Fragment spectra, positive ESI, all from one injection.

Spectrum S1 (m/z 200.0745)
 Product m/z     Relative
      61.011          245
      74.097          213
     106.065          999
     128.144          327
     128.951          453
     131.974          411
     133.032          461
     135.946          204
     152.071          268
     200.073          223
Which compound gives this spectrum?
Mass differences fit CH4S to 152.071. Fragments with one fitting formula: 152.071 C8H10NO2+, 106.065 C7H8N+, 74.097 C4H12N+. It comes off at 3.3 min.

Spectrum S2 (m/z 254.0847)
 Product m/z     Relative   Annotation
      74.097          656    C4H12N+
      87.044          118    C4H7O2+
     117.037          359    C5H9OS+
     145.032          293   C6H9O2S+
     146.060          321    C9H8NO+
     166.069          169 C9H12NS+ (loss of C3H4O3)
     178.086          999 C10H12NO2+ (loss of C2H4OS)
     179.090          121
     226.090          177 C11H16NO2S+ (loss of CO)
     254.084          297 C12H16NO3S+ precursor
Which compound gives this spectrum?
Best ion formula, uncertain: C12H16NO3S+. (p = 0.68). It comes off at 3.2 min.

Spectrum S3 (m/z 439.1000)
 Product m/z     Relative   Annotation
     277.047          999 C15H10NaO4+
     278.050          171
     439.100          299 C21H20NaO9+ precursor
What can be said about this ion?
Ion C21H20NaO9+, likely [M+Na]+ of C21H20O9; structure open. (p = 0.84). It comes off at 2.6 min.
Chance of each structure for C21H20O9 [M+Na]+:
  Cc1cc(O)c2c(c1)C(=O)c1cccc(OC3OC(CO)C(O)C(O)C3O)c1C2=O, p=17%
  Chrysophanein, Cc1cc(OC2OC(CO)C(O)C(O)C2O)c2c(c1)C(=O)c1cccc(O)c1C2=O, p=9%
  Toringin, O=c1cc(-c2ccccc2)oc2cc(O)cc(OC3OC(CO)C(O)C(O)C3O)c12, p=4%
  other, p=70%

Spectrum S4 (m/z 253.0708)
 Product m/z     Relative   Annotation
      81.034           44     C5H5O+
      87.044           46    C4H7O2+
     121.029           99    C7H5O2+
     188.071           71
     205.050          999 C11H9O4+ (loss of CH4O2)
     206.053          131
     206.082           44
     218.082           51
     235.060          514 C12H11O5+ (loss of H2O)
     236.064           50
Annotation?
Ion C12H13O6+, likely [M+H]+ of C12H12O6; structure open. (p = 0.84). It comes off at 2.4 min.

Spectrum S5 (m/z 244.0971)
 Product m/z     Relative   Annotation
      85.065          115     C5H9O+
      86.097          545
      96.044          570    C5H6NO+
     103.054          357      C8H7+
     107.049          214     C7H7O+
     131.049          549     C9H7O+
     132.102           84
     149.096           79
     191.107          111
     244.097          999 C14H14NO3+ precursor
Identity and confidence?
Best ion formula, uncertain: C14H14NO3+. (p = 0.86). It comes off at 2.3 min.
Chance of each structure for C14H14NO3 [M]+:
  2-(3-hydroxypyridin-1-ium-1-yl)-3-phenylpropanoate, O=C(O)C(Cc1ccccc1)[n+]1cccc(O)c1, p=30%
  other, p=70%

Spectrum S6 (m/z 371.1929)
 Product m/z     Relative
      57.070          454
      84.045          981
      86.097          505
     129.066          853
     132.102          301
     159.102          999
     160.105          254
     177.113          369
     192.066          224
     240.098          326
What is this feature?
Candidate ion formulas, none certain: C16H27N4O6+ (score 0.28, explains 85%). Fragments with one fitting formula: 132.102 C6H14NO2+, 129.066 C5H9N2O2+, 86.097 C5H12N+, 84.045 C4H6NO+, 57.070 C4H9+. It comes off at 2.3 min.

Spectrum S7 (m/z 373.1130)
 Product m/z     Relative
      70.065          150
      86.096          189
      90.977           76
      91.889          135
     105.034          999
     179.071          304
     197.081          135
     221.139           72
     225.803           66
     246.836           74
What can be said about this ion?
Mass differences fit C6H8O6 to 197.081. Fragments with one fitting formula: 86.096 C5H12N+, 70.065 C4H8N+. It comes off at 2.5 min.

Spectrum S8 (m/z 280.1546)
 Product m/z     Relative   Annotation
     145.029           45    C9H5O2+
     147.044           55 C9H7O2+ coumaroyl acylium
     177.055          145 C10H9O3+ feruloyl acylium
     221.081          999 C12H13O4+ (*CCOC(=O)C=Cc1ccc(O)c(OC)c1)
     222.084          144
     280.155          128 C15H22NO4+ precursor
Best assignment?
[M]+ of C15H22NO4, probably Feruloylcholine, COc1cc(C=CC(=O)OCC[N+](C)(C)C)ccc1O. Class: Cinnamic acids and derivatives. (p = 0.74). It comes off at 2.3 min.
Chance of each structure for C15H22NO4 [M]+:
  Feruloylcholine, COc1cc(C=CC(=O)OCC[N+](C)(C)C)ccc1O, p=74%
  COc1ccc(C=CC(=O)OCC[N+](C)(C)C)cc1O, p=5%
  other, p=21%

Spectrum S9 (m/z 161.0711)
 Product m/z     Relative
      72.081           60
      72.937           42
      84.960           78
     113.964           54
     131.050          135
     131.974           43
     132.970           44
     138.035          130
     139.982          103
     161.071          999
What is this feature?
Best ion formula, uncertain: C9H9N2O+. It comes off at 2.5 min.

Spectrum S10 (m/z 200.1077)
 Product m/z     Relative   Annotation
     105.070          999 C8H9+ (loss of C5H5NO)
     106.073           73
     128.951          172
     131.975           83
     135.946           61
     146.962           83
     158.961           55
     200.107          447 C13H14NO+ precursor
Annotation?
Best ion formula, uncertain: C13H14NO+. (p = 0.73). It comes off at 2.2 min.

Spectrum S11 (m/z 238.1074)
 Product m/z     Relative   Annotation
      89.060          139    C4H9O2+
     120.081          999    C8H10N+
     121.084           86
     133.086           41   C6H13O3+
     166.087           53 C9H12NO2+ (loss of C3H4O2)
     192.102          389 C11H14NO2+ (loss of CH2O2)
     193.106           49
Best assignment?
Tentatively N-lactoyl-phenylalanine, CC(O)C(=O)NC(Cc1ccccc1)C(=O)O (C12H15NO4, [M+H]+). Class: Carboxylic acids and derivatives. (p = 0.59). It comes off at 2.8 min.
Chance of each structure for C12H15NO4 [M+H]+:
  N-lactoyl-phenylalanine, CC(O)C(=O)NC(Cc1ccccc1)C(=O)O, p=59%
  3-hydroxypropionyl phenylalanine, O=C(CCO)NC(Cc1ccccc1)C(=O)O, p=7%
  other, p=34%

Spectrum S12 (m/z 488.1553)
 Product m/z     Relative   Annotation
      70.065           59     C4H8N+
      90.977           57
     109.029           79    C6H5O2+
     146.060          999    C9H8NO+
     147.064           50
     174.055          286  C10H8NO2+
     192.066          181 C10H10NO3+
     285.076          134  C16H13O5+
     357.856           52
     358.914           57
Annotation?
Best ion formula, uncertain: C24H26NO10+. (p = 0.74). It comes off at 3.0 min.

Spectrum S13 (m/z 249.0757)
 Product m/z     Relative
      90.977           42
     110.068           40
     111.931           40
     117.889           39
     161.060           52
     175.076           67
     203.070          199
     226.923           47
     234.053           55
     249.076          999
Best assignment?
Best ion formula, uncertain: C13H13O5+. It comes off at 3.2 min.

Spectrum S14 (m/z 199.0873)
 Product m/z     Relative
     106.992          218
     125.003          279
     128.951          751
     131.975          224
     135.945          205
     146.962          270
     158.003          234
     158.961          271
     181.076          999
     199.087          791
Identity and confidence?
Ion C12H11N2O+, likely [M+H]+ of C12H10N2O; structure open. Some main peaks are unassigned, so the spectrum may be mixed. It comes off at 2.4 min.

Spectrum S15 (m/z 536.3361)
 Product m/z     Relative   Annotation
      86.097          156    C5H12N+
     104.107          556   C5H14NO+
     180.049           40
     181.858           41
     184.074          999 C5H15NO4P+
     485.023           47
Best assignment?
A weak lead: LPC 18:2;O, C26H50NO8P, [M+H]+. (p = 0.93). It comes off at 4.2 min.

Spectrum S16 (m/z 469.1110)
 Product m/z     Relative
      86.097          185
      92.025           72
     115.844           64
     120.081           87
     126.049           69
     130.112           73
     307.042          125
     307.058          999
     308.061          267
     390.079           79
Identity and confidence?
Mass differences fit C6H10O5 to 307.058. Fragments with one fitting formula: 120.081 C8H10N+, 86.097 C5H12N+. It comes off at 2.7 min.

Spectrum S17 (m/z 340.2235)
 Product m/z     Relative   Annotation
      70.965           45
      71.049           72     C4H7O+
      90.977          245
      91.889           59
      98.937           53
     114.066          225   C4H8N3O+
     290.187          162 C16H24N3O2+ (loss of CH6O2)
     308.197          999 C16H26N3O3+ (loss of CH4O)
     309.200          186
     340.223          424 C17H30N3O4+ precursor
Best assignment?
Best ion formula, uncertain: C17H30N3O4+. (p = 0.50). It comes off at 3.2 min.

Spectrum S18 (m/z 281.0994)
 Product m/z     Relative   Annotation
      56.050          441     C3H6N+
      61.011          168     C2H5S+
      91.890           77
      93.070           67      C7H9+
     104.053          999   C4H10NS+
     129.918           54
     130.050           75   C5H8NO3+
     150.058          191 C5H12NO2S+
     197.782           55
     281.098           91 C10H21N2O3S2+ precursor
What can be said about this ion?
Likely H-met-met-oh, CSCCC(N)C(=O)NC(CCSC)C(=O)O or a close isomer (C10H20N2O3S2, [M+H]+). (p = 0.77). It comes off at 2.2 min.
Chance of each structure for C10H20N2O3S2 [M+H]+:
  H-met-met-oh, CSCCC(N)C(=O)NC(CCSC)C(=O)O, p=77%
  other, p=23%

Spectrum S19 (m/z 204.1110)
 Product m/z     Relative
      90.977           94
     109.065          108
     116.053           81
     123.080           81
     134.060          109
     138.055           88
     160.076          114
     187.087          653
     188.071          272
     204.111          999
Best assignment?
Fragments with one fitting formula: 123.080 C8H11O+, 109.065 C7H9O+. It comes off at 2.5 min.

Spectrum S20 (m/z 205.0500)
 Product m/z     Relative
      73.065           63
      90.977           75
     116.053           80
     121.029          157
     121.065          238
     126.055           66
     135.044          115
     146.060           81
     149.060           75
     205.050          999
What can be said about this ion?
Composition C11H9O4+; not identified further. It comes off at 2.7 min.

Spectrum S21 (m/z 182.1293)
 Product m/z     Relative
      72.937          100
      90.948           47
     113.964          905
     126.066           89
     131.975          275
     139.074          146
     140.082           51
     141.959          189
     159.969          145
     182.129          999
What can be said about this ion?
Best ion formula, uncertain: C9H16N3O+. This spectrum alone may not be enough to confirm it. Some main peaks are unassigned, so the spectrum may be mixed. It comes off at 2.4 min.

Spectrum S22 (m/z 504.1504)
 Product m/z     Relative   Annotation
     109.029           63    C6H5O2+
     162.055          999   C9H8NO2+
     163.058           80
     190.050          262  C10H8NO3+
     208.060          241 C10H10NO4+
Identity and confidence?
Best ion formula, uncertain: C24H26NO11+. (p = 0.81). It comes off at 2.8 min.

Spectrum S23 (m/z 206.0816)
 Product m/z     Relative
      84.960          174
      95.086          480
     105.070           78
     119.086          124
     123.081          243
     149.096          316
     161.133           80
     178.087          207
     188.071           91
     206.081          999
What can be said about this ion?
Best ion formula, uncertain: C11H12NO3+. It comes off at 2.5 min.

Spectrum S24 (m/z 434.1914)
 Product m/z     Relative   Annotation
      70.066           86     C4H8N+
      86.096          323    C5H12N+
      91.889          103
     104.107          999   C5H14NO+
     146.982          179 C2H5NaO4P+
     251.125           81 C12H20NaO4+
     271.060          934
     272.064          600
     375.119          466 C14H25NaO8P+ (loss of C3H9N)
     376.121          127
Annotation?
Ion C17H34NNaO8P+, likely [M+Na]+ of C17H34NO8P; structure open. (p = 0.71). It comes off at 2.6 min.
Chance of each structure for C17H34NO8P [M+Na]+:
  CCCCCC(=O)OC(COC(=O)CC)COP(=O)([O-])OCC[N+](C)(C)C, p=8%
  CCCCCCC(=O)OCC(COP(=O)([O-])OCC[N+](C)(C)C)OC(C)=O (in silico), p=3%
  other, p=89%

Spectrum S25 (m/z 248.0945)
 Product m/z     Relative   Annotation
      56.050          145     C3H6N+
      71.049          182     C4H7O+
      99.044          999    C5H7O2+
     100.047           93
     104.053          271   C4H10NS+
     124.087          100
     133.032          157   C5H9O2S+
     150.059          365 C5H12NO2S+ (loss of C5H6O2)
     182.082           92 C9H12NO3+ (loss of CH6OS)
     224.927          155
Annotation?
Ion C10H18NO4S+, likely [M+H]+ of C10H17NO4S; structure open. Class: Carboxylic acids and derivatives. (p = 0.90). It comes off at 2.2 min.
Chance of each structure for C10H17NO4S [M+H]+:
  4-methylsulfanyl-2-(4-oxopentanoylamino)butanoic acid, CSCCC(NC(=O)CCC(C)=O)C(=O)O (in silico), p=18%
  other, p=82%

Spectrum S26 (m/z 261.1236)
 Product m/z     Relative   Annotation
      86.060          285    C4H8NO+
     114.055          199   C5H8NO2+
     120.081          999 C8H10N+ phenylalanine immonium
     162.923           48
     198.245           49
     199.123           58 C13H15N2+ (loss of CH2O3)
     215.085           80
     254.796           43
     258.061           44
     261.123          562 C14H17N2O3+ precursor
What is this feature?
[M+H]+ of C14H16N2O3, probably cyclo(Phe-4-Hyp), O=C1C(Cc2ccccc2)N=C(O)C2CC(O)CN12. Class: Carboxylic acids and derivatives. (p = 0.70). It comes off at 2.4 min.
Chance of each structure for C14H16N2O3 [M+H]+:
  cyclo(Phe-4-Hyp), O=C1C(Cc2ccccc2)N=C(O)C2CC(O)CN12, p=70%
  cyclo(-L-Phe-D-6-Hyp), O=C1C(Cc2ccccc2)N=C(O)C2(O)CCCN12, p=10%
  other, p=20%

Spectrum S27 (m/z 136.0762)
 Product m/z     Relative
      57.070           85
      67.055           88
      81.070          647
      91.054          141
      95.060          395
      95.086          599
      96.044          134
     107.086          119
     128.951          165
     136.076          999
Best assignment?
Composition C8H10NO+; not identified further. It comes off at 2.7 min.

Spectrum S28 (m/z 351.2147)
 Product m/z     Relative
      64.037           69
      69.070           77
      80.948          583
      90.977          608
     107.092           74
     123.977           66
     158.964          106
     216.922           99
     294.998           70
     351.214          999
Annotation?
Best ion formula, uncertain: C18H32NaO5+. This ion alone may not settle the call. Some main peaks are unassigned, so the spectrum may be mixed. It comes off at 3.7 min.

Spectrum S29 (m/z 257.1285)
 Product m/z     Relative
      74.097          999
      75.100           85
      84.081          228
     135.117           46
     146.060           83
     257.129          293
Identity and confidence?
Best ion formula, uncertain: C15H17N2O2+. This ion alone may not settle the call. It comes off at 3.2 min.

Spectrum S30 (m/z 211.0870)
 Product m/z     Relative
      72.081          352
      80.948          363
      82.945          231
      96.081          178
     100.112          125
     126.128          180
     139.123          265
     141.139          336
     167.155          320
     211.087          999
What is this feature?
Fragments with one fitting formula: 72.081 C4H10N+. It comes off at 4.1 min.

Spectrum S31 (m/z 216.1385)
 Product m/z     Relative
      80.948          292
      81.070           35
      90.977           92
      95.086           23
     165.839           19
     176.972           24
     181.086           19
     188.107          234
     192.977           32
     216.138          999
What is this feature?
Best ion formula, uncertain: C14H18NO+. This ion alone may not settle the call. It comes off at 3.0 min.

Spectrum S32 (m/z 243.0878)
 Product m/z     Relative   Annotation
      62.013           30
     108.032           37  C5H4N2O+•
     121.101           44
     154.934           35
     172.087          125 C10H10N3+ (loss of C2HNO2)
     216.077          137 C11H10N3O2+ (loss of HCN)
     243.088          999 C12H11N4O2+ precursor
What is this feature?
Tentatively lumichrome, Cc1cc2nc3[nH]c(=O)[nH]c(=O)c3nc2cc1C (C12H10N4O2, [M+H]+). Class: Pteridines and derivatives. (p = 0.56). It comes off at 3.0 min.
Chance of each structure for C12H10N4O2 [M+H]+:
  lumichrome, Cc1cc2nc3[nH]c(=O)[nH]c(=O)c3nc2cc1C, p=56%
  9,10-dimethylbenzo[g]pteridine-2,4-dione, Cc1cccc2nc3c(=O)[nH]c(=O)nc-3n(C)c12, p=8%
  Cc1cc(C)c2nc3c(=O)[nH][nH]c(=O)c3nc2c1, p=7%
  6,9-dimethyl-1H-benzo[g]pteridine-2,4-dione, Cc1ccc(C)c2nc3c(=O)[nH]c(=O)[nH]c3nc12, p=5%
  other, p=24%

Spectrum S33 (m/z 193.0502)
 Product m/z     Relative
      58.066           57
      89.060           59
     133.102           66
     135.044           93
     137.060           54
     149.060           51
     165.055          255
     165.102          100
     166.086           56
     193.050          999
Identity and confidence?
Mass differences fit CO to 165.055, CO2 to 149.060. Fragments with one fitting formula: 58.066 C3H8N+. It comes off at 2.3 min.

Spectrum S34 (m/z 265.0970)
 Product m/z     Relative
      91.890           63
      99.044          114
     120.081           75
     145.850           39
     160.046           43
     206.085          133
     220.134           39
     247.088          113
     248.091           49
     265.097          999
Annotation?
Ion C16H13N2O2+, likely [M+H]+ of C16H12N2O2; structure open. It comes off at 2.9 min.

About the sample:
Sample origin: Mus musculus
Instrument: Q Exactive
Sample metadata: a blank or control run
Material: feces
Data set: Mono-Colonized GF Reporter Mice
Keywords: Germ-free, Mouse
Repository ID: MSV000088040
